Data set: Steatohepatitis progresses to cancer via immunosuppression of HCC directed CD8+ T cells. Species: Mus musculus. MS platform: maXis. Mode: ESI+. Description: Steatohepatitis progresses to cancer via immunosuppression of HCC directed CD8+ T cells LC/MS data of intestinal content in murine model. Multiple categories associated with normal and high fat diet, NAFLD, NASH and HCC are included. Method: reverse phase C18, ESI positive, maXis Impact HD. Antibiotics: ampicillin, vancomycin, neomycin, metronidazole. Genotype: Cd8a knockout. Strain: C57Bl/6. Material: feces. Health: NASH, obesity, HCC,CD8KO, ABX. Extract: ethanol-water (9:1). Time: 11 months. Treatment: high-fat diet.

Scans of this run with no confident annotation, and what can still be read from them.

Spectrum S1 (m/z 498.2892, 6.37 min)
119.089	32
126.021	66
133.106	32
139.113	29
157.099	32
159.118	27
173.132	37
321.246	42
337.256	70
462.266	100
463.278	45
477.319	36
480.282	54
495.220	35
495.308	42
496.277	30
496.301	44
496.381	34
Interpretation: Best ion formula, uncertain: C26H44NO6S+.
Peak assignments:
119.089 = C6H15S+
126.021 = C2H8NO3S+
139.113 = C9H15O+
159.118 = C12H15+
173.132 = C13H17+
321.246 = C17H37O3S+
462.266 = C26H40NO4S+
480.282 = C26H42NO5S+

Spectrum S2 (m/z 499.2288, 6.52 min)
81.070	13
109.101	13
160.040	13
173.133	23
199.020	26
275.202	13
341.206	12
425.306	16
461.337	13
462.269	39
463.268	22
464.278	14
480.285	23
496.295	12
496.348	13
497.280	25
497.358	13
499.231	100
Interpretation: By mass alone: 81.070 C6H9+.

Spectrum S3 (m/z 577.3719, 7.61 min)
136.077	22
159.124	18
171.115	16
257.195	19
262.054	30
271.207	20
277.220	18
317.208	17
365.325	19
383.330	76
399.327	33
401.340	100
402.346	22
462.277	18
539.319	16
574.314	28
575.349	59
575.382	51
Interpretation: Best ion formula, uncertain: C33H53O8+.
